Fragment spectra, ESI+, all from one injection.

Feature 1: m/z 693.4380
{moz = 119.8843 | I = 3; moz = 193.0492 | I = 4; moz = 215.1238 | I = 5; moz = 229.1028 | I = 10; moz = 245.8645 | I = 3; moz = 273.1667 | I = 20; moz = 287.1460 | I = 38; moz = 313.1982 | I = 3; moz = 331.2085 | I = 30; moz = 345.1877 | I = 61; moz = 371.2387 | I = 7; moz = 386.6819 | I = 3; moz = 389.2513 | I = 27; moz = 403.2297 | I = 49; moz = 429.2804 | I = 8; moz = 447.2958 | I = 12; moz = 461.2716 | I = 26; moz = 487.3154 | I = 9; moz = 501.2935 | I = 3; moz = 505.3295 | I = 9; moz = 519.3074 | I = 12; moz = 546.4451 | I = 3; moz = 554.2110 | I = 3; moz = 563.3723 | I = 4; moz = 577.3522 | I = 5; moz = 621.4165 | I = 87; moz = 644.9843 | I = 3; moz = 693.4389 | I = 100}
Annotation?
Ion C33H66NaO13+, likely [M+Na]+ of C33H66O13; structure open. This ion alone may not settle the call. Confidence 0.81. RT 16.6 min.

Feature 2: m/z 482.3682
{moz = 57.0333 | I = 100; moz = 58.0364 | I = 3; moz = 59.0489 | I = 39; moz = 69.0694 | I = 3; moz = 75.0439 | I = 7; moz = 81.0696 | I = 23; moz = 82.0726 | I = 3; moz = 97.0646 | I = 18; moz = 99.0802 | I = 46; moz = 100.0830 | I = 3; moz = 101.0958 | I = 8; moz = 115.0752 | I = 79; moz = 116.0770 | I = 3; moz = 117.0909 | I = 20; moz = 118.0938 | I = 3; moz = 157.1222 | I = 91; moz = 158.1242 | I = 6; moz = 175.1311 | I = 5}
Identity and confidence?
Fragment formulas: 157.1222 C9H17O2+, 115.0752 C6H11O2+, 99.0802 C6H11O+, 81.0696 C6H9+, 59.0489 C3H7O+, 57.0333 C3H5O+. Ion C24H52NO8+, likely [M+NH4]+ of C24H48O8; structure open. Class: Organooxygen compounds. Confidence 0.89. RT 16.6 min.
Possible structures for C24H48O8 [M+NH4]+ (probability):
  0.22 C=CCOCC(C)OCC(C)OCC(C)OCC(C)OCC(C)OCC(C)OCC(C)O (in silico)
  0.78 none of these

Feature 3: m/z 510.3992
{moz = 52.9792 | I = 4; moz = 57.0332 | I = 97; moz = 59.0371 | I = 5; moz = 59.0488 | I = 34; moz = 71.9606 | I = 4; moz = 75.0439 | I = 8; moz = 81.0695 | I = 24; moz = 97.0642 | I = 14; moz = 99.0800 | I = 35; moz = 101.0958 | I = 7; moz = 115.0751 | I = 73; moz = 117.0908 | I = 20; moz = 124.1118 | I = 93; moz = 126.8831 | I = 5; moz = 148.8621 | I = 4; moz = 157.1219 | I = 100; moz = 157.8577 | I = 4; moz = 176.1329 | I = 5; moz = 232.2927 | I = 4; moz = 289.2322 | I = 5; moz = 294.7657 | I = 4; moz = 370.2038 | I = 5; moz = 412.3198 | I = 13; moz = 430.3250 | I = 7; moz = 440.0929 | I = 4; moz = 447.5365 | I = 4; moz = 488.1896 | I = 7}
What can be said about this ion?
Ion formula probably C26H56NO8+. Class: Organooxygen compounds. A better scan would help confirm this. Confidence 0.73. RT 16.6 min.

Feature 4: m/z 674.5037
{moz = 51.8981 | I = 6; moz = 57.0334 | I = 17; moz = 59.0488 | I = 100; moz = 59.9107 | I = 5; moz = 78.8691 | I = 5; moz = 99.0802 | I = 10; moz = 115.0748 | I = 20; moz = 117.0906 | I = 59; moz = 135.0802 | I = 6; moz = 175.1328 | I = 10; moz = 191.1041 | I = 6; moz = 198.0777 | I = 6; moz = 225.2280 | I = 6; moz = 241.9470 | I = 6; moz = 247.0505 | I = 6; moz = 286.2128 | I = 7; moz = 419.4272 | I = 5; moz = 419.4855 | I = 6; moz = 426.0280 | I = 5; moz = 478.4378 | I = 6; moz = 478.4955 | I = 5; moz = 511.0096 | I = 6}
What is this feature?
Main product ions: 175.1328 C9H19O3+, 117.0906 C6H13O2+, 115.0748 C6H11O2+, 99.0802 C6H11O+, 59.0488 C3H7O+, 57.0334 C3H5O+. [M+NH4]+ of C33H68O12, probably PPG (11), CC(O)COC(C)COC(C)COC(C)COC(C)COC(C)COC(C)COC(C)COC(C)COC(C)COC(C)CO. Class: Organooxygen compounds. Confidence 0.90. RT 17.1 min.
Possible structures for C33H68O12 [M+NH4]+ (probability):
  0.90 PPG (11), CC(O)COC(C)COC(C)COC(C)COC(C)COC(C)COC(C)COC(C)COC(C)COC(C)COC(C)CO
  0.10 none of these

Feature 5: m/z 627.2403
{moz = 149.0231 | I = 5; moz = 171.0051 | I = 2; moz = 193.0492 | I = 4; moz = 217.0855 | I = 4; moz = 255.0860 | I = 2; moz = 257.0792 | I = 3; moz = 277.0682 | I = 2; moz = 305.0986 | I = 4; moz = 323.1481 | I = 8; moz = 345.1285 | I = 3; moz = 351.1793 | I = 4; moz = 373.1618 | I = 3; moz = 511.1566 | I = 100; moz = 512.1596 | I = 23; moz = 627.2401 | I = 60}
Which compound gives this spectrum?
Ion C31H40NaO12+, likely [M+Na]+ of C31H40O12; structure open. Class: Benzene and substituted derivatives. Confidence 0.77. RT 17.0 min.

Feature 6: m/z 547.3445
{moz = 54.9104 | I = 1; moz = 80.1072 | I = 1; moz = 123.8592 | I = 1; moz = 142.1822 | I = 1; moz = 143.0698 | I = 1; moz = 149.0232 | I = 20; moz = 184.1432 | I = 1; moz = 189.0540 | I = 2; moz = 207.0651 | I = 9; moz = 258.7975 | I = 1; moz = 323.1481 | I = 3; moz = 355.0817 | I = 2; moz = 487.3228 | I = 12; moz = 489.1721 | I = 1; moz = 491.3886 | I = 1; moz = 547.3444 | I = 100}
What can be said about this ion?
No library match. Candidate ion formulas, none certain: C32H51O5S+ (58% of fragment height). Neutral losses: C2H4O2 to 487.3228. RT 16.2 min.

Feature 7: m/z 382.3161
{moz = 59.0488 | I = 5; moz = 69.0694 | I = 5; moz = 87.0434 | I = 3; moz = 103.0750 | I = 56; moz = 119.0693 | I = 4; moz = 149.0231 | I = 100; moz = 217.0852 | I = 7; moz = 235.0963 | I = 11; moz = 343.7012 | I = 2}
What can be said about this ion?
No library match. No formula scored well. Small ions: 103.0750 C5H11O2+, 69.0694 C5H9+. RT 16.9 min.

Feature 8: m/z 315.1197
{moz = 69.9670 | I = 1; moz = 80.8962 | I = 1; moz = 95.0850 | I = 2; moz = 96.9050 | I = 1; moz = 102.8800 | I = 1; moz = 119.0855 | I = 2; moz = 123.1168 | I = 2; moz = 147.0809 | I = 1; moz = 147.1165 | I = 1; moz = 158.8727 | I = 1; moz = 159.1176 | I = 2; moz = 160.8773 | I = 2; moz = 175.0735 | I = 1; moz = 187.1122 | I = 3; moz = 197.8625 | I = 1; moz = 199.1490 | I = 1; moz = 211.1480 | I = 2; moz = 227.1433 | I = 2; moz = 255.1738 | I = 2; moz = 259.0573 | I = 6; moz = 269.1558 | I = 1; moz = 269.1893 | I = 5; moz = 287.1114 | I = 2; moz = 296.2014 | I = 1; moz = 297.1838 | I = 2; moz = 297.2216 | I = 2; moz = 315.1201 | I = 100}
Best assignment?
Ion formula probably C16H20NaO5+. A better scan would help confirm this. RT 17.1 min.

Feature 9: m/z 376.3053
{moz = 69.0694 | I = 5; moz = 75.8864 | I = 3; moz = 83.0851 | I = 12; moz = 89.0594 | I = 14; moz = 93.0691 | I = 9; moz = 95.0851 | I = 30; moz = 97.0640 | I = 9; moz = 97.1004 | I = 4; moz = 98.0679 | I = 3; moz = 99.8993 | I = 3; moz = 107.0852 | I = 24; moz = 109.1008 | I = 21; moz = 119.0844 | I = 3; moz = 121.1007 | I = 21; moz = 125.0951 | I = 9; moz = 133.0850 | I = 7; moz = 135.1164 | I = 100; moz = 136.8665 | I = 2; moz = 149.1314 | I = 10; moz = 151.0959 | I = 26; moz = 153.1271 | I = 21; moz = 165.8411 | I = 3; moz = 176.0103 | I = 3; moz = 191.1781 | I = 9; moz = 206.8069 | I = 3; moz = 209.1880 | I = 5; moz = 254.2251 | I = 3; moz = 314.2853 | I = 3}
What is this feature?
Ion C20H42NO5+, likely [M+NH4]+ of C20H38O5; structure open. Confidence 0.88. RT 16.3 min.

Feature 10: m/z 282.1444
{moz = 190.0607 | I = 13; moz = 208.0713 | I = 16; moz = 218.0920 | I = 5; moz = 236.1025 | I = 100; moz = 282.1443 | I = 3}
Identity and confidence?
[M+H]+ of C13H19N3O4; best candidate, uncertain: CCOC(=O)C(=CNc1cc(C)nn1C)C(=O)OCC. Confidence 0.52. RT 17.3 min.
Possible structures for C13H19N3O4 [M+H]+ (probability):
  0.52 CCOC(=O)C(=CNc1cc(C)nn1C)C(=O)OCC
  0.06 CCOC(=O)C(=CNc1ccnn1CC)C(=O)OCC
  0.05 CCOC(=O)Nc1cc(NC(=O)OCC)c(C)nc1C
  0.37 none of these

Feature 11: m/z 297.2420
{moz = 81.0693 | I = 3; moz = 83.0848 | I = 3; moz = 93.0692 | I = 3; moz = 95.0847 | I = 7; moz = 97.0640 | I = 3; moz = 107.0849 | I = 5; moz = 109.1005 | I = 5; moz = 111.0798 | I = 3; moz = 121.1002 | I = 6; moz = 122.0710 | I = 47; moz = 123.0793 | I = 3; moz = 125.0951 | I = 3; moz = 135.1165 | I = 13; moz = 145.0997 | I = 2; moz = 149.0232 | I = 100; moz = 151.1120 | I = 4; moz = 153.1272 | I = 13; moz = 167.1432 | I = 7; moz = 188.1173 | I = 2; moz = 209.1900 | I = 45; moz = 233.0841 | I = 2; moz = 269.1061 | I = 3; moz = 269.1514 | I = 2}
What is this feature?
Assigned ions: 209.1900 C14H25O+, 167.1432 C11H19O+, 153.1272 C10H17O+, 135.1165 C10H15+. Ion C18H33O3+, likely [M+H]+ of C18H32O3; structure open. RT 16.2 min.

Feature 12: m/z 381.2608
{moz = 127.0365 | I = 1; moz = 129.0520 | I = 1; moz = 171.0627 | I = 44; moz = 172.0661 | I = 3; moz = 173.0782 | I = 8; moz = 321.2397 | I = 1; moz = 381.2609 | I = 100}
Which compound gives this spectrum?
Peaks explained: 173.0782 C6H14NaO4+, 171.0627 C6H12NaO4+. Ion formula probably C20H38NaO5+. Confidence 0.67. RT 16.5 min.

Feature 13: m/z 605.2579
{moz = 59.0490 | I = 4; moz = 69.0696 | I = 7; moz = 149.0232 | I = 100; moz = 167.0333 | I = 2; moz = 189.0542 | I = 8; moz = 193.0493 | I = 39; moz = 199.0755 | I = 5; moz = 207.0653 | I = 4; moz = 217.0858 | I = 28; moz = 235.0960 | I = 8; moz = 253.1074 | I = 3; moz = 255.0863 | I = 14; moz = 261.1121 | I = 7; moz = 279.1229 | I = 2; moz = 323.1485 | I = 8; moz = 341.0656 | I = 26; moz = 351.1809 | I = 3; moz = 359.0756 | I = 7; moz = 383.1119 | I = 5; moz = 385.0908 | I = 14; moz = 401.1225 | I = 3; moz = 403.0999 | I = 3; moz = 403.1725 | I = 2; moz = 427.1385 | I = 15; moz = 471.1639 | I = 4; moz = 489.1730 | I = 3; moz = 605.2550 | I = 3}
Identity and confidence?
Ion C31H41O12+, likely [M+H]+ of C31H40O12; structure open. Confidence 0.88. RT 17.0 min.

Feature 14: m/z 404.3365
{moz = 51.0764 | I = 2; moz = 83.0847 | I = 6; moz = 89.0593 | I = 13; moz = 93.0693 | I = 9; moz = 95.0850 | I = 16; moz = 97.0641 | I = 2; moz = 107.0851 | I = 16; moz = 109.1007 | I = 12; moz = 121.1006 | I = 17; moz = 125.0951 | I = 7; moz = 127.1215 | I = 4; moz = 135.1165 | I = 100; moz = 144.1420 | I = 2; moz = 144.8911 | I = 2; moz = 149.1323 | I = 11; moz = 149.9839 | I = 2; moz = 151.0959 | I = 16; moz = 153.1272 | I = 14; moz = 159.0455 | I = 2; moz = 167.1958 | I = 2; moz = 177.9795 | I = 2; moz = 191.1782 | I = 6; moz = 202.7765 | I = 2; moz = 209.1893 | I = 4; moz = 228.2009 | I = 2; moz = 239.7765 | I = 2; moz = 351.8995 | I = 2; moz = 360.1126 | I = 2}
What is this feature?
Ion formula probably C22H46NO5+. A better scan would help confirm this. Confidence 0.72. RT 16.3 min.

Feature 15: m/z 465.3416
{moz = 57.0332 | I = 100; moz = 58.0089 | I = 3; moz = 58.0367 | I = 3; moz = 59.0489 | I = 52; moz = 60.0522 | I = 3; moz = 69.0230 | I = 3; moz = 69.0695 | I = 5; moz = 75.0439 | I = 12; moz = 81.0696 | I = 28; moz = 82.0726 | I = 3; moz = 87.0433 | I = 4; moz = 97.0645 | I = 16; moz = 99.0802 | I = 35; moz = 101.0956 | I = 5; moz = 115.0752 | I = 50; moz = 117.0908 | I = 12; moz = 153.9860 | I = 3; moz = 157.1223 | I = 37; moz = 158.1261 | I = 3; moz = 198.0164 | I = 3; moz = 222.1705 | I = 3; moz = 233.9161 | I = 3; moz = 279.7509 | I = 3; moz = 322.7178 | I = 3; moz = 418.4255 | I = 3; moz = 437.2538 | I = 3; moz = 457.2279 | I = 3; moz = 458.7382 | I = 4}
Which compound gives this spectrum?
Fragment formulas: 157.1223 C9H17O2+, 115.0752 C6H11O2+, 59.0489 C3H7O+, 57.0332 C3H5O+. Ion C24H49O8+, likely [M+H]+ of C24H48O8; structure open. Class: Organooxygen compounds. Confidence 0.88. RT 16.9 min.
Possible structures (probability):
  0.16 C=CCOCC(C)OCC(C)OCC(C)OCC(C)OCC(C)OCC(C)OCC(C)O as [M+H]+ (in silico)
  0.10 PPG (8), CC(O)COC(C)COC(C)COC(C)COC(C)COC(C)COC(C)COC(C)CO as [M+H-H2O]+
  0.74 none of these

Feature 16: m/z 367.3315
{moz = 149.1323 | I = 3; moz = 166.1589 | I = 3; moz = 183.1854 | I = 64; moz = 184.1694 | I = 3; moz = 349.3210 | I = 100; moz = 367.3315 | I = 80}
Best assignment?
Fragment formulas: 349.3210 C22H41N2O+, 183.1854 C11H23N2+. [M+H]+ of C22H42N2O2, probably 1,13-diazacyclotetracosane-2,14-dione, O=C1CCCCCCCCCCNC(=O)CCCCCCCCCCN1. Class: Lactams. Confidence 0.77. RT 16.0 min.
Possible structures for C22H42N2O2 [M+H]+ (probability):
  0.77 1,13-diazacyclotetracosane-2,14-dione, O=C1CCCCCCCCCCNC(=O)CCCCCCCCCCN1
  0.23 none of these

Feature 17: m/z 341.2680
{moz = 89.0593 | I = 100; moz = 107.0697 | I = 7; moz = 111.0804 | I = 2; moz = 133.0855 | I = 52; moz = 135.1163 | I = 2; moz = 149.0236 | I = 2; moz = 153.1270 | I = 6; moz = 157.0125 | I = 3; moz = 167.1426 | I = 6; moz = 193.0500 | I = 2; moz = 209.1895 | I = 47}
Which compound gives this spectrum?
Ion C20H37O4+, likely [M+H]+ of C20H36O4; structure open. Confidence 0.85. RT 16.4 min.

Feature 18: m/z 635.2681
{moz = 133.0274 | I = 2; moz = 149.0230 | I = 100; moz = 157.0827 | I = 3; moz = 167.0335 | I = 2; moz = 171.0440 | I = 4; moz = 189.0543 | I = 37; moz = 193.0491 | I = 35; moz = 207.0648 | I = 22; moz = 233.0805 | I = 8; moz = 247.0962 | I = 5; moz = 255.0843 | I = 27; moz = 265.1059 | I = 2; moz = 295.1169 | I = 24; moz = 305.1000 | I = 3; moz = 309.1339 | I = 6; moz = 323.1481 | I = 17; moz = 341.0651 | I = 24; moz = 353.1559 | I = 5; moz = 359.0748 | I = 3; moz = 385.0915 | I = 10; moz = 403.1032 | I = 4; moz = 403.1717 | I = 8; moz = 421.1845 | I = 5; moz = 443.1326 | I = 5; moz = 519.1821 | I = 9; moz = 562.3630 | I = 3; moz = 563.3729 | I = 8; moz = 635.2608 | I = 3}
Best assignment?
Ion C32H43O13+, likely [M+H]+ of C32H42O13; structure open. This ion alone may not settle the call. Confidence 0.87. RT 16.0 min.

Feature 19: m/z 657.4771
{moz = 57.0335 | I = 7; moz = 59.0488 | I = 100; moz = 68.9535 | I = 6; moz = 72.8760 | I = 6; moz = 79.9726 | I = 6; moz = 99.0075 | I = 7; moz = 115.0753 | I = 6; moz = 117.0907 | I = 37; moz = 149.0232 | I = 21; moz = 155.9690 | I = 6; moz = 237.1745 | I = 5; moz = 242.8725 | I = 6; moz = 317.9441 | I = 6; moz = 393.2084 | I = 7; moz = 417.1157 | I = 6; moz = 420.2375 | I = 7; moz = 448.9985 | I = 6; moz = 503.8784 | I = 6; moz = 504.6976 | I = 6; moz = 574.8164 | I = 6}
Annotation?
[M+H]+ of C33H68O12, probably PPG (11), CC(O)COC(C)COC(C)COC(C)COC(C)COC(C)COC(C)COC(C)COC(C)COC(C)COC(C)CO. Confidence 0.83. RT 16.6 min.
Possible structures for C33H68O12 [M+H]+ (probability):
  0.83 PPG (11), CC(O)COC(C)COC(C)COC(C)COC(C)COC(C)COC(C)COC(C)COC(C)COC(C)COC(C)CO
  0.17 none of these

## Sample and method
Source given for the study: environmental samples
Mass spectrometer: Q Exactive
Preparation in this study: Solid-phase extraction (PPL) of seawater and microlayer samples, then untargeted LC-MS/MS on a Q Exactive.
Setting: seaspray mesocosm
Extract: solid-phase extraction (PPL)
Material: filter
Data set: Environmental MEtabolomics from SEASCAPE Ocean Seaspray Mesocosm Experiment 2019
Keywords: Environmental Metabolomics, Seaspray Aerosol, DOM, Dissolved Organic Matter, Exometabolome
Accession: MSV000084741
